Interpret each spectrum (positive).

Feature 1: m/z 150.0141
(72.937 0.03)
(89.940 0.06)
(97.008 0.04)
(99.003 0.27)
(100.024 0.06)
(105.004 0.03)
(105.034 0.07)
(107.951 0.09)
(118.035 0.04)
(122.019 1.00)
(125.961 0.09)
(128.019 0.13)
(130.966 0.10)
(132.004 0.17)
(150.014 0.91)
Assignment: Mass differences fit H2O to 132.004, CO to 122.019. No formula scored well. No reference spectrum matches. tR 74 s.

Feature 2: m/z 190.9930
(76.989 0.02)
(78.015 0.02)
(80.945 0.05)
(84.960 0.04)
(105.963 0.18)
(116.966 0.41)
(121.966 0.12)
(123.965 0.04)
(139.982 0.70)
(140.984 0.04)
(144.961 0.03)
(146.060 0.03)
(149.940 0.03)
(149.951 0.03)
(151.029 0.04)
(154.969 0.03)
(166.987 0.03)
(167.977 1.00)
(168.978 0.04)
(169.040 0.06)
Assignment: Reads as inorganic or metal-containing ion. (p = 0.80). tR 74 s.

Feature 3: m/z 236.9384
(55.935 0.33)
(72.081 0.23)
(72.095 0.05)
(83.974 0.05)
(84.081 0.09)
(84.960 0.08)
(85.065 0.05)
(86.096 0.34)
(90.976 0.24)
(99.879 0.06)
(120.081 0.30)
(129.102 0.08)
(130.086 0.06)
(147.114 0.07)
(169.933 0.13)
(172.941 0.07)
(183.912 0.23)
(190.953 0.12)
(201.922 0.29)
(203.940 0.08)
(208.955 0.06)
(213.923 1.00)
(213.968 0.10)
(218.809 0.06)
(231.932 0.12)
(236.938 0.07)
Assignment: Reads as inorganic or metal-containing ion. (p = 0.80). tR 75 s.

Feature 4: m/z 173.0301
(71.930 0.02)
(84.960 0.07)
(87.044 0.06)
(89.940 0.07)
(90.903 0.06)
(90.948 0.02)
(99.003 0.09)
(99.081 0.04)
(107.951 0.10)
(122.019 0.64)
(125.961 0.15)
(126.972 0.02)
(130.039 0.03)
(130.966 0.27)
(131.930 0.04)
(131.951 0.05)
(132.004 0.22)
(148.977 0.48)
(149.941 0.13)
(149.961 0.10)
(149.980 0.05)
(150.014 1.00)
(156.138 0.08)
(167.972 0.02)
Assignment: Reads as inorganic or metal-containing ion. (p = 0.80). tR 76 s.

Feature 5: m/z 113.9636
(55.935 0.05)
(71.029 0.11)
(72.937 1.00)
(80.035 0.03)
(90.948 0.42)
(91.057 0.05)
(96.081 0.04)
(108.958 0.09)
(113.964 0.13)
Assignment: Reads as iron adduct ion (FeC2H4NO+). (p = 0.97). tR 78 s.

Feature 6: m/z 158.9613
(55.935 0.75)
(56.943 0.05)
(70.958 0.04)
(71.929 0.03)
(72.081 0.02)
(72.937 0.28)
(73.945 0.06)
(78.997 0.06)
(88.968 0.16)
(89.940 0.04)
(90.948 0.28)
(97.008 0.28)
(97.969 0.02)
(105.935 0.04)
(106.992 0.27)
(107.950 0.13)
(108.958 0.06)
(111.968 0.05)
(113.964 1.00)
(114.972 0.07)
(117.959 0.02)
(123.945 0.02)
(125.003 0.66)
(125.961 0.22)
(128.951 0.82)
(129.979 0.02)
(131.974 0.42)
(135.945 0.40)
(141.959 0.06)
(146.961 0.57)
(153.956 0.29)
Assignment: Reads as inorganic or metal-containing ion. (p = 0.80). tR 79 s.

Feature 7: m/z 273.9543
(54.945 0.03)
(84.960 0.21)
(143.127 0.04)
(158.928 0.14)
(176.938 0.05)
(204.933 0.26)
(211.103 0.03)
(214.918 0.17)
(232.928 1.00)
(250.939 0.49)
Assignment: Reads as inorganic or metal-containing ion. (p = 0.80). tR 81 s.

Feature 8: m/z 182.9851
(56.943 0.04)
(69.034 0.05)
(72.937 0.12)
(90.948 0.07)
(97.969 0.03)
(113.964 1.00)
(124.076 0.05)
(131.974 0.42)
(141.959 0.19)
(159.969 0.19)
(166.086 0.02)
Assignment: Reads as inorganic or metal-containing ion. (p = 0.80). tR 82 s.

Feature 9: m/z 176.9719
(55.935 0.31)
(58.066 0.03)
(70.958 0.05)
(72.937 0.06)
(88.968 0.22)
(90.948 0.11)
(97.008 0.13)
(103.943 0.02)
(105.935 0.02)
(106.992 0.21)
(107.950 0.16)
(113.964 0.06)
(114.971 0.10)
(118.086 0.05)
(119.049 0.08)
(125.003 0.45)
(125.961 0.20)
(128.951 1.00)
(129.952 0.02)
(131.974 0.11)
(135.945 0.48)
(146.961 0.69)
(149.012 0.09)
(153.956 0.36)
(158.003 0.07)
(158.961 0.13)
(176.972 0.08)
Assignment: Reads as inorganic or metal-containing ion. (p = 0.80). tR 82 s.

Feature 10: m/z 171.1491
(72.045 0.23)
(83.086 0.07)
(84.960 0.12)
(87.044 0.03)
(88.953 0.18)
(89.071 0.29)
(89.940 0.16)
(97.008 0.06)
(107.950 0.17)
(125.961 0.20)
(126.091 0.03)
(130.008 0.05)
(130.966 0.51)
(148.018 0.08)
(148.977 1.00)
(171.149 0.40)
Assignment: Tentative composition C9H19N2O+. Much of the strong signal is not assigned to this ion. tR 82 s.

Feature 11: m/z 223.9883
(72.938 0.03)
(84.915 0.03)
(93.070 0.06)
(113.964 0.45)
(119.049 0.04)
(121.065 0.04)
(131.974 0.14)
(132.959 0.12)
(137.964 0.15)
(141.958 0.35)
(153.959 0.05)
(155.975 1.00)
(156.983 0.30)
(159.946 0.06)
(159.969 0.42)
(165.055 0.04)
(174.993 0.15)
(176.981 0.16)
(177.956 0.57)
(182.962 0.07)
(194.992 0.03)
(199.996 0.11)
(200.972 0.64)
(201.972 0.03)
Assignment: Reads as inorganic or metal-containing ion. (p = 0.80). tR 83 s.

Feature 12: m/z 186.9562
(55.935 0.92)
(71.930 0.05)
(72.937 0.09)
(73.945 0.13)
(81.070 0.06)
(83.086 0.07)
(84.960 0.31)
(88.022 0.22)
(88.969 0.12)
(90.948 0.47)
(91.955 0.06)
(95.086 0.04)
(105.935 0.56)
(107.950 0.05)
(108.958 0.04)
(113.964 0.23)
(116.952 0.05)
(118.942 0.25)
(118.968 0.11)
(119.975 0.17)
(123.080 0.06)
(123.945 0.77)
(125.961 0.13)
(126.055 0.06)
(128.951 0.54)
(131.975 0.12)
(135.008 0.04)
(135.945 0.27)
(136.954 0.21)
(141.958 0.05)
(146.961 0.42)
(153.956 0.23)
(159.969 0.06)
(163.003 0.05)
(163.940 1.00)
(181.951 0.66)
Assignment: Reads as inorganic or metal-containing ion. (p = 0.80). tR 83 s.

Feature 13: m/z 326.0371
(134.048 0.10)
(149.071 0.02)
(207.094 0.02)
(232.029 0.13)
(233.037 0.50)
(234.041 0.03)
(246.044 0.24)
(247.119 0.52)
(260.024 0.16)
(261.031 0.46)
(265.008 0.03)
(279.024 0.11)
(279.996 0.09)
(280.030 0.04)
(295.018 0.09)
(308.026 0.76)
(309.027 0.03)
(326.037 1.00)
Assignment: [M+H]+ of C11H11N5O3S2; best candidate, uncertain: Urothion, CSc1c(C(O)CO)sc2nc3nc(N)[nH]c(=O)c3nc12. A better scan would help confirm this. (p = 0.68). tR 83 s.
Peak assignments: 134.048 C7H6N2O+•; 232.029 C9H6N5OS+ (C2H6O2S lost); 233.037 C9H7N5OS+•; 246.044 C10H8N5OS+ (CH4O2S lost); 260.024 C10H6N5O2S+ (CH6OS lost); 261.031 C10H7N5O2S+•; 279.024 C10H9N5OS2+•; 279.996 C9H6N5O2S2+ (C2H6O lost); 295.018 C10H9N5O2S2+•; 308.026 C11H10N5O2S2+ (H2O lost); 326.037 precursor
Structure candidates for C11H11N5O3S2 [M+H]+, most likely first: Urothion, CSc1c(C(O)CO)sc2nc3nc(N)[nH]c(=O)c3nc12: 0.68; something else: 0.32

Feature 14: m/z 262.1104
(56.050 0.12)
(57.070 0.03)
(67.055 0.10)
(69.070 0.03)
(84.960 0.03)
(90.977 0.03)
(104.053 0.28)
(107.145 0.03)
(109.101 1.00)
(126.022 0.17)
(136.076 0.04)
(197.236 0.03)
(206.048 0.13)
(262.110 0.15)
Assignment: Ion formula C11H20NO4S+; adduct and structure open. A better scan would help confirm this. (p = 0.95). tR 85 s.
Peak assignments: 56.050 C3H6N+; 67.055 C5H7+ (C6H13NO4S lost); 104.053 C4H10NS+ (C7H10O4 lost); 109.101 C8H13+ (C3H7NO4S lost); 126.022 C2H8NO3S+ (C9H12O lost); 136.076 C8H10NO+ (C3H10O3S lost); 206.048 C7H12NO4S+ (C4H8 lost); 262.110 precursor

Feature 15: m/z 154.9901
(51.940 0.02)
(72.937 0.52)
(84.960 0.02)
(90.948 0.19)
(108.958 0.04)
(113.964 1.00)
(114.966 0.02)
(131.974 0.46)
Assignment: Reads as inorganic or metal-containing ion. (p = 0.80). tR 88 s.

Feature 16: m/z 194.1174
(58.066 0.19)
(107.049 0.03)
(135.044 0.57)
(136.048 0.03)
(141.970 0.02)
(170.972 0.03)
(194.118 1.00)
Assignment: [M]+ of C11H16NO2; best candidate, uncertain: (4-carboxyphenyl)methyl-trimethylazanium, C[N+](C)(C)Cc1ccc(C(=O)O)cc1. (p = 0.57). tR 90 s.
Peak assignments: 58.066 C3H8N+ (C8H8O2 lost); 107.049 C7H7O+ (C4H9NO lost); 135.044 C8H7O2+ (C3H9N lost); 194.118 precursor
Structure candidates for C11H16NO2 [M]+, most likely first: (4-carboxyphenyl)methyl-trimethylazanium, C[N+](C)(C)Cc1ccc(C(=O)O)cc1: 0.57; (3-carboxyphenyl)methyl-trimethylazanium, C[N+](C)(C)Cc1cccc(C(=O)O)c1: 0.06; something else: 0.37

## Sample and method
Source: Mus musculus
Acquired on: Q Exactive
Preparation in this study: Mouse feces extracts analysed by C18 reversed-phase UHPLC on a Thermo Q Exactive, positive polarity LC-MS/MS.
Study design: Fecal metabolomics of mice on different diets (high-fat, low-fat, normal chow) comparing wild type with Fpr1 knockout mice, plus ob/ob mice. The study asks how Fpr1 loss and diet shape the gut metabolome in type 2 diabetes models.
Medium: high-fat diet
Material: feces
Project: SEED - Fpr1
